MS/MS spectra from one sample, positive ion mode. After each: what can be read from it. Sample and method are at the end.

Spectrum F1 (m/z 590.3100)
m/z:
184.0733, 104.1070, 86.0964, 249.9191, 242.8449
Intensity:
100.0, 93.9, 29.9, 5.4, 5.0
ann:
C5H15NO4P+, C5H14NO+, C5H12N+, -, -
Which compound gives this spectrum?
Ion formula probably C28H49NO10P+. It comes off at 292 s.
Possible structures (probability): 2-(prostaglandin G2)-glycero-3-phosphocholine, CCCCCC(C=CC1C2CC(OO2)C1CC=CCCCC(=O)OC(CO)COP(=O)([O-])OCC[N+](C)(C)C)OO as [M+H-H2O]+ (0.07) | CCC=CCC(O)C=CC1C2CC(OO2)C1CC=CCCCC(=O)OC(CO)COP(=O)([O-])OCC[N+](C)(C)C as [M+H]+ (in silico) (0.04) | none of these (0.89)

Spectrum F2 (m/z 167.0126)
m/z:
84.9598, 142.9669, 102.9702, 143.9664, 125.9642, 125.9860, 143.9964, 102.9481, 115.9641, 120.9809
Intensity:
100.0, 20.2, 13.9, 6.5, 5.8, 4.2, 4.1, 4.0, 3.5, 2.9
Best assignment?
Likely inorganic or metal-containing ion. It comes off at 293 s.

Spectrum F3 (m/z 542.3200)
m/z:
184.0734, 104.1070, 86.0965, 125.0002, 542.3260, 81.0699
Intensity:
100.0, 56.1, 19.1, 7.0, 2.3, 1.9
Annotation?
Small ions: 104.1070 C5H14NO+, 86.0965 C5H12N+. Commonly read as 104.1070 (choline), though other structures fit. No formula scored well. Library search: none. It comes off at 297 s.

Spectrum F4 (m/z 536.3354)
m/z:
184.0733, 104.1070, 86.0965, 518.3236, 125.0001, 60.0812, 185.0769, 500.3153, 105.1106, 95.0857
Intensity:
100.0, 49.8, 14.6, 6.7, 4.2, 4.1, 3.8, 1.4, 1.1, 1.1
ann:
C5H15NO4P+, C5H14NO+, C5H12N+, C26H49NO7P+ (loss of H2O), C2H6O4P+, C3H10N+, -, -, -, -
Which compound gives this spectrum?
Tentatively the lipid LPC 18:2;O (C26H50NO8P, [M+H]+). It comes off at 298 s.

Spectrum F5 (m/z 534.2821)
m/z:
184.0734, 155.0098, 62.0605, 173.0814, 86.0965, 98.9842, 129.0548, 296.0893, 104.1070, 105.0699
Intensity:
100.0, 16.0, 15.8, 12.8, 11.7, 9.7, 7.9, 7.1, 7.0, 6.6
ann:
C5H15NO4P+, C3H8O5P+, C2H8NO+, C8H13O4+, C5H12N+, H4O4P+, C6H9O3+, C10H19NO7P+, C5H14NO+, C8H9+
Annotation?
Ion formula probably C25H45NO9P+. Another ion of the same compound would help confirm this. It comes off at 298 s.

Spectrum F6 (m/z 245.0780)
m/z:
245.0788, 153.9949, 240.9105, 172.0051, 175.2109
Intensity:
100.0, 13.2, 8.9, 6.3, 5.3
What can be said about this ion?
Ion formula probably C12H14NaO4+. A better scan would help confirm this. It comes off at 299 s.

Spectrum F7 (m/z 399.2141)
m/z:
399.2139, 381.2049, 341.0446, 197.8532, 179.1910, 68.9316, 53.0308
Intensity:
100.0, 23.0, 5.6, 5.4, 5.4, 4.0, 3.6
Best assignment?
Ion formula probably C22H32NaO5+. It comes off at 300 s.

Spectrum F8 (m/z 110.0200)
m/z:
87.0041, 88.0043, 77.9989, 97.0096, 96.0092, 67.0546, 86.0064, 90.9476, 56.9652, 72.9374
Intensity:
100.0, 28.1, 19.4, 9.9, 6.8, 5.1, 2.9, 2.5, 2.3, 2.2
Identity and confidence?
Likely magnesium adduct ion: MgC2H4N3O+. It comes off at 301 s.

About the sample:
Organism: Mus musculus
Acquired on: Q Exactive
Preparation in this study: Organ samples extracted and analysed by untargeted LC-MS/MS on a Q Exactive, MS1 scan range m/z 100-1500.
Sex: female
Material: lung
Project: ABX 3D Mouse Plates 22-28
